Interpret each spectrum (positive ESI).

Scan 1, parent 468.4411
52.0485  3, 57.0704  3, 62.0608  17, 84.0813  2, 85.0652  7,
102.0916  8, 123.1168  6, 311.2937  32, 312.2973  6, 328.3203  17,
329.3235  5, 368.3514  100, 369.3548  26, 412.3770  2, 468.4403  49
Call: Composition C29H58NO3+; not identified further. Eluted at 732 s. Collision energy 30.

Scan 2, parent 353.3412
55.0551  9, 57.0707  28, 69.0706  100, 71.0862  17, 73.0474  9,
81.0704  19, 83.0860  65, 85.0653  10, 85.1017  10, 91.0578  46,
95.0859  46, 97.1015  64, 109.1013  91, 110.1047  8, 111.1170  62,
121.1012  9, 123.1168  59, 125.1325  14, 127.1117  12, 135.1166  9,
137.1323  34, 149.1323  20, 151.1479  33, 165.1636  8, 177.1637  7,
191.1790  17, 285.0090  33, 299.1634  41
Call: C23H45O2+; most likely C23H44O2 as [M+H]+. No structure assigned. Eluted at 732 s. Collision energy 30.
Peak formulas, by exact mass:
- m/z 55.0551 C4H7+
- m/z 57.0707 C4H9+
- m/z 69.0706 C5H9+
- m/z 71.0862 C5H11+
- m/z 81.0704 C6H9+
- m/z 83.0860 C6H11+
- m/z 85.0653 C5H9O+
- m/z 85.1017 C6H13+
- m/z 95.0859 C7H11+
- m/z 97.1015 C7H13+
- m/z 109.1013 C8H13+
- m/z 111.1170 C8H15+
- m/z 121.1012 C9H13+
- m/z 125.1325 C9H17+
- m/z 127.1117 C8H15O+
- m/z 135.1166 C10H15+
- m/z 137.1323 C10H17+
- m/z 149.1323 C11H17+
- m/z 151.1479 C11H19+
- m/z 165.1636 C12H21+ (C11H24O2 lost)
- m/z 177.1637 C13H21+ (C10H24O2 lost)
- m/z 191.1790 C14H23+ (C9H22O2 lost)

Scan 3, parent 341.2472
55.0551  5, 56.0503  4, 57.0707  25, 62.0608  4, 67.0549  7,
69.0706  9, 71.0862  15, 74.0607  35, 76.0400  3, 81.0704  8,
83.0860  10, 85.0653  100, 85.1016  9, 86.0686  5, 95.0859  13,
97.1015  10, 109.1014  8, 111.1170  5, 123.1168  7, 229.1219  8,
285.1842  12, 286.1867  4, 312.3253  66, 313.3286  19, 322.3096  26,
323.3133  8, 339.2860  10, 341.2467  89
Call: C23H33O2+; most likely C23H32O2 as [M+H]+. No structure assigned. The spectrum may be mixed. Eluted at 737 s. Collision energy 30.
Peak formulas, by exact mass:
- m/z 55.0551 C4H7+
- m/z 57.0707 C4H9+
- m/z 67.0549 C5H7+
- m/z 69.0706 C5H9+
- m/z 71.0862 C5H11+
- m/z 81.0704 C6H9+
- m/z 83.0860 C6H11+
- m/z 85.0653 C5H9O+
- m/z 85.1016 C6H13+
- m/z 95.0859 C7H11+
- m/z 97.1015 C7H13+
- m/z 109.1014 C8H13+
- m/z 111.1170 C8H15+
- m/z 229.1219 C15H17O2+ (C8H16 lost)
- m/z 341.2467 precursor

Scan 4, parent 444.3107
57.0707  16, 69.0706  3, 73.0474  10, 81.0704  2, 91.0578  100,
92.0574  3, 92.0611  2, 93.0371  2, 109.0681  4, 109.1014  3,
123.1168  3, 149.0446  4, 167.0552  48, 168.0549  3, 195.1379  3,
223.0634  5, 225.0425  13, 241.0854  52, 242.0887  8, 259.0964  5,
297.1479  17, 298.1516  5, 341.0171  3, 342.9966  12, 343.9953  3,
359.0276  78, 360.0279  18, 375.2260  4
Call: Likely siloxane background ion. Eluted at 733 s. Collision energy 30.

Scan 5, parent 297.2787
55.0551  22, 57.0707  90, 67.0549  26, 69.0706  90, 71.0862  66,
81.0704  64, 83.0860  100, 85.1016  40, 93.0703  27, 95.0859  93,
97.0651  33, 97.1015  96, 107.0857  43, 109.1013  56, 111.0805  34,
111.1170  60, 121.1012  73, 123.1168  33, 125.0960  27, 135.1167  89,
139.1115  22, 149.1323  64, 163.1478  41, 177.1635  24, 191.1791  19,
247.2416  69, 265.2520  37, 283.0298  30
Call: Tentatively the lipid FA 18:1 methyl ester (C19H36O2, [M+H]+). Eluted at 734 s. Collision energy 30.
Peak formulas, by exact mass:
- m/z 55.0551 C4H7+
- m/z 57.0707 C4H9+
- m/z 67.0549 C5H7+
- m/z 69.0706 C5H9+
- m/z 71.0862 C5H11+
- m/z 81.0704 C6H9+
- m/z 83.0860 C6H11+
- m/z 85.1016 C6H13+
- m/z 93.0703 C7H9+
- m/z 95.0859 C7H11+
- m/z 97.0651 C6H9O+
- m/z 97.1015 C7H13+
- m/z 107.0857 C8H11+ (C11H26O2 lost)
- m/z 109.1013 C8H13+ (C11H24O2 lost)
- m/z 111.0805 C7H11O+ (C12H26O lost)
- m/z 111.1170 C8H15+ (C11H22O2 lost)
- m/z 121.1012 C9H13+ (C10H24O2 lost)
- m/z 125.0960 C8H13O+ (C11H24O lost)
- m/z 135.1167 C10H15+ (C9H22O2 lost)
- m/z 139.1115 C9H15O+ (C10H22O lost)
- m/z 149.1323 C11H17+ (C8H20O2 lost)
- m/z 163.1478 C12H19+ (C7H18O2 lost)
- m/z 247.2416 C18H31+ (CH6O2 lost)

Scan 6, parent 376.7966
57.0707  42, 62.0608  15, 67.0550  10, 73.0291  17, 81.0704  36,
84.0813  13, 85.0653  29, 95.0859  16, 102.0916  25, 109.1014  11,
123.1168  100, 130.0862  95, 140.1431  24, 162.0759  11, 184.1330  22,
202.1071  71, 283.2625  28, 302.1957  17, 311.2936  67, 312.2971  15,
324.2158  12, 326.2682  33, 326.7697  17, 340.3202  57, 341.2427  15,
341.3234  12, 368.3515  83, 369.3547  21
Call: By mass alone: 140.1431 C9H18N+, 130.0862 C6H12NO2+, 109.1014 C8H13+, 102.0916 C5H12NO+, 95.0859 C7H11+, 85.0653 C5H9O+, 84.0813 C5H10N+, 81.0704 C6H9+, 73.0291 C3H5O2+, 67.0550 C5H7+. The spectrum may be mixed. Eluted at 734 s. Collision energy 30.

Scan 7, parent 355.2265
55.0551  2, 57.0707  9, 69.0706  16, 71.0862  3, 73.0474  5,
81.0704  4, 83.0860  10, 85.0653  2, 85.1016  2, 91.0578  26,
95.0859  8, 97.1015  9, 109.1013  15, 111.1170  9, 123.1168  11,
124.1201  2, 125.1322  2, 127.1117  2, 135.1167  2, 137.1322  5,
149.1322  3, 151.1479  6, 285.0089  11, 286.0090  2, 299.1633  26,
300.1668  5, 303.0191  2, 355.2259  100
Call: Best ion formula, uncertain: C23H31O3+. Eluted at 734 s. Collision energy 30.
Peak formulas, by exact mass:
- m/z 55.0551 C4H7+
- m/z 57.0707 C4H9+
- m/z 69.0706 C5H9+
- m/z 71.0862 C5H11+
- m/z 81.0704 C6H9+
- m/z 83.0860 C6H11+
- m/z 85.0653 C5H9O+
- m/z 85.1016 C6H13+
- m/z 95.0859 C7H11+
- m/z 97.1015 C7H13+
- m/z 109.1013 C8H13+
- m/z 111.1170 C8H15+
- m/z 125.1322 C9H17+
- m/z 127.1117 C8H15O+
- m/z 135.1167 C10H15+
- m/z 137.1322 C10H17+
- m/z 149.1322 C11H17+
- m/z 151.1479 C11H19+
- m/z 355.2259 precursor

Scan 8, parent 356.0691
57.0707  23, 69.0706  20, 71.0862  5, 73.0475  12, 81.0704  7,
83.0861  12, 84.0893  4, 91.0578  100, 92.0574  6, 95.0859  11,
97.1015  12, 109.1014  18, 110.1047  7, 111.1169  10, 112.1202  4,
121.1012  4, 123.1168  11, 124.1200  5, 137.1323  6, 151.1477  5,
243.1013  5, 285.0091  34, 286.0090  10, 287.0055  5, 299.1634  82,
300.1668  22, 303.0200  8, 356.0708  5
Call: By mass alone: 137.1323 C10H17+, 111.1169 C8H15+, 109.1014 C8H13+, 97.1015 C7H13+, 95.0859 C7H11+, 83.0861 C6H11+, 81.0704 C6H9+, 71.0862 C5H11+, 69.0706 C5H9+. The spectrum may be mixed. Eluted at 733 s. Collision energy 30.

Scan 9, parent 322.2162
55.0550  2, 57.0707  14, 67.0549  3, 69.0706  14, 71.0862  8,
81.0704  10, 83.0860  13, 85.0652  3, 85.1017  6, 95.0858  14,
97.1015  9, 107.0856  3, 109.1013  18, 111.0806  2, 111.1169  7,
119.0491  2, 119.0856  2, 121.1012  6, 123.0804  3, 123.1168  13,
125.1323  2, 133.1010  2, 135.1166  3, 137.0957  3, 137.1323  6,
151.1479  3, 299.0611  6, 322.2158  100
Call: Best ion formula, uncertain: C22H28NO+. Eluted at 737 s. Collision energy 30.
Peak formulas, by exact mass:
- m/z 55.0550 C4H7+
- m/z 57.0707 C4H9+
- m/z 67.0549 C5H7+
- m/z 69.0706 C5H9+
- m/z 71.0862 C5H11+
- m/z 81.0704 C6H9+
- m/z 83.0860 C6H11+
- m/z 85.0652 C5H9O+
- m/z 85.1017 C6H13+
- m/z 95.0858 C7H11+
- m/z 97.1015 C7H13+
- m/z 107.0856 C8H11+
- m/z 109.1013 C8H13+
- m/z 111.0806 C7H11O+
- m/z 111.1169 C8H15+
- m/z 119.0491 C8H7O+
- m/z 119.0856 C9H11+
- m/z 121.1012 C9H13+
- m/z 123.0804 C8H11O+ (C14H17N lost)
- m/z 125.1323 C9H17+ (C13H11NO lost)
- m/z 133.1010 C10H13+ (C12H15NO lost)
- m/z 135.1166 C10H15+ (C12H13NO lost)
- m/z 137.0957 C9H13O+ (C13H15N lost)
- m/z 137.1323 C10H17+ (C12H11NO lost)
- m/z 151.1479 C11H19+ (C11H9NO lost)
- m/z 322.2158 precursor

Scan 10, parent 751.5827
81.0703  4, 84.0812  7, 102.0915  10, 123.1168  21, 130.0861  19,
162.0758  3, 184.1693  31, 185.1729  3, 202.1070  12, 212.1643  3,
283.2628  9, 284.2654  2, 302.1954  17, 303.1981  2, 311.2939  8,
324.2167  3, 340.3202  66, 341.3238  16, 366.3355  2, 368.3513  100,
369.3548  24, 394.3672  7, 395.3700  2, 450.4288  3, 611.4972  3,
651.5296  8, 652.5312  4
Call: By mass alone: 130.0861 C6H12NO2+, 102.0915 C5H12NO+, 84.0812 C5H10N+. The spectrum may be mixed. Eluted at 735 s. Collision energy 30.

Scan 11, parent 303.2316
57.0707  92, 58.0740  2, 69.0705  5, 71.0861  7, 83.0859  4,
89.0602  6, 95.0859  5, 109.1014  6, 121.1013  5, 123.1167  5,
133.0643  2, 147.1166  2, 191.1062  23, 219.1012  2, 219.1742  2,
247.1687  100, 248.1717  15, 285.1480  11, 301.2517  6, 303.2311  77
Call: Composition C20H31O2+; not identified further. Eluted at 735 s. Collision energy 30.

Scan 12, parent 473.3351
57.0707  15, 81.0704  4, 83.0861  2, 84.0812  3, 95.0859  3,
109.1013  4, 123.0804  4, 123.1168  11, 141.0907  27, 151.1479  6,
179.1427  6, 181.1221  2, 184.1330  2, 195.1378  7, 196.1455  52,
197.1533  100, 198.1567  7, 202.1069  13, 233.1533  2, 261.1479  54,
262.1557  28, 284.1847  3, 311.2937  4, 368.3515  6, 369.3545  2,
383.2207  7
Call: By mass alone: 151.1479 C11H19+. The spectrum may be mixed. Eluted at 739 s. Collision energy 30.

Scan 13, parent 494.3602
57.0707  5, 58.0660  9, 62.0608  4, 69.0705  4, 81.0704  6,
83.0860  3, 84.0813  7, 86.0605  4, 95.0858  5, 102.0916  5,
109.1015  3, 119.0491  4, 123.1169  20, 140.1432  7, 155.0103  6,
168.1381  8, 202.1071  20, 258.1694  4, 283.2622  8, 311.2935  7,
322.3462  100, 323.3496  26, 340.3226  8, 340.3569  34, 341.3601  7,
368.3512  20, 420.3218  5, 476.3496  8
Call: Likely the lipid LPE O-20:1 (C25H52NO6P, [M+H]+). Eluted at 739 s. Collision energy 30.
Peak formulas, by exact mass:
- m/z 57.0707 C4H9+
- m/z 58.0660 C3H8N+
- m/z 62.0608 C2H8NO+
- m/z 81.0704 C6H9+
- m/z 84.0813 C5H10N+
- m/z 95.0858 C7H11+
- m/z 102.0916 C5H12NO+
- m/z 140.1432 C9H18N+
- m/z 155.0103 C3H8O5P+
- m/z 168.1381 C10H18NO+
- m/z 322.3462 C22H44N+ (C3H9O6P lost)
- m/z 340.3226 C21H42NO2+ (C4H11O4P lost)
- m/z 340.3569 C22H46NO+ (C3H7O5P lost)
- m/z 476.3496 C25H51NO5P+ (H2O lost)

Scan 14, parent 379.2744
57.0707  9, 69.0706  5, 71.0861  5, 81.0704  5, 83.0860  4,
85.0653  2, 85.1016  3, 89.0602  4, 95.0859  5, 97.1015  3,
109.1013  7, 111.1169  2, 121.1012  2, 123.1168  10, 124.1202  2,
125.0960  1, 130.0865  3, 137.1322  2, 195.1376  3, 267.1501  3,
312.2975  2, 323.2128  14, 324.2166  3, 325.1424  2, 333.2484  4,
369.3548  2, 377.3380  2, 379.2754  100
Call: Neutral losses: C4H8 to 323.2128. By mass alone: 137.1322 C10H17+, 130.0865 C6H12NO2+, 125.0960 C8H13O+, 121.1012 C9H13+, 111.1169 C8H15+, 109.1013 C8H13+, 97.1015 C7H13+, 95.0859 C7H11+, 89.0602 C4H9O2+, 85.1016 C6H13+, 85.0653 C5H9O+, 83.0860 C6H11+, 81.0704 C6H9+, 71.0861 C5H11+, 69.0706 C5H9+. Possible markers: 89.0602 (polyethylene glycol unit). Eluted at 734 s. Collision energy 30.

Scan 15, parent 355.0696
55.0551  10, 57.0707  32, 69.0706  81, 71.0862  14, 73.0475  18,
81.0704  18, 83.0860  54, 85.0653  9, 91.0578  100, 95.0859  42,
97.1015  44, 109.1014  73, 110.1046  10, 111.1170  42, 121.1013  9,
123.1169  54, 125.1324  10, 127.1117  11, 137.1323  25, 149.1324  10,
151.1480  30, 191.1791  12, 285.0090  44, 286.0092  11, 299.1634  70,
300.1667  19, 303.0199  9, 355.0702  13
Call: Likely siloxane background ion. This scan alone may not settle the call. The spectrum may be mixed. Eluted at 732 s. Collision energy 30.

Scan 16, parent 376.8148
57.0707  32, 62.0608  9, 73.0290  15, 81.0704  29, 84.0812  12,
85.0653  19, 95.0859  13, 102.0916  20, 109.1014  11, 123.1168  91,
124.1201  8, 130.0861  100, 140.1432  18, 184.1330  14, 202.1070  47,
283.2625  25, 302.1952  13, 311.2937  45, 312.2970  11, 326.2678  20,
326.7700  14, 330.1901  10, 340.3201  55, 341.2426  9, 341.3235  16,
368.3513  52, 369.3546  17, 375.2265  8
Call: By mass alone: 140.1432 C9H18N+, 130.0861 C6H12NO2+, 109.1014 C8H13+, 102.0916 C5H12NO+, 95.0859 C7H11+, 85.0653 C5H9O+, 84.0812 C5H10N+, 81.0704 C6H9+, 73.0290 C3H5O2+. The spectrum may be mixed. Eluted at 733 s. Collision energy 30.

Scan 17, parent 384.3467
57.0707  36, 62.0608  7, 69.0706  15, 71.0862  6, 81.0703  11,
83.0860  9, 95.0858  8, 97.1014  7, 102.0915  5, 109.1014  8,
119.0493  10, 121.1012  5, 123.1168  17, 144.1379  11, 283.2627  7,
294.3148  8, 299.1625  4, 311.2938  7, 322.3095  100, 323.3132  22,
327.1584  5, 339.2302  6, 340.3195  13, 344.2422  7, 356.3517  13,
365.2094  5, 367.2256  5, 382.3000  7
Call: C23H46NO3+; most likely C23H45NO3 as [M+H]+. No structure assigned. Eluted at 736 s. Collision energy 30.

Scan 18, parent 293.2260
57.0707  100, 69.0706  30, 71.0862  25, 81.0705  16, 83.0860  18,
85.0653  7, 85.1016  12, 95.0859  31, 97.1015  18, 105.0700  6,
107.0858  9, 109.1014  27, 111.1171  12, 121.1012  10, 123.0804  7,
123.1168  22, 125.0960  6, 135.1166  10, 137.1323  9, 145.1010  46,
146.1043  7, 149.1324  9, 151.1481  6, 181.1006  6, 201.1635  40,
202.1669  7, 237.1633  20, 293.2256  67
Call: Neutral losses: C4H8 to 237.1633. By mass alone: 149.1324 C11H17+, 145.1010 C11H13+, 137.1323 C10H17+, 135.1166 C10H15+, 121.1012 C9H13+, 111.1171 C8H15+, 109.1014 C8H13+, 107.0858 C8H11+, 105.0700 C8H9+, 97.1015 C7H13+, 95.0859 C7H11+, 85.1016 C6H13+, 85.0653 C5H9O+, 83.0860 C6H11+, 81.0705 C6H9+, 71.0862 C5H11+, 69.0706 C5H9+. Eluted at 736 s. Collision energy 30.

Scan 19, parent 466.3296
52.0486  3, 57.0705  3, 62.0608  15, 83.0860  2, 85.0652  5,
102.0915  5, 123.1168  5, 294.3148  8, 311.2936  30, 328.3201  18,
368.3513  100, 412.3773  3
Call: Best ion formula, uncertain: C23H49NO6P+. Eluted at 736 s. Collision energy 30.

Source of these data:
Organism: Cricetulus griseus
Mass spectrometer: Thermo Q Exactive Orbitrap
Extract: acidified chloroform/methanol (1:2)
Material: Golgi membrane from CHO cells
Run details: Golgi membrane sample; chromatography: Reversed phase; ACQUITY BEH C8 column (2.1 × 100 mm, 1.7 µm)
Project: Analysis of short chain phosphatidylcholine (PC) on the Golgi membrane
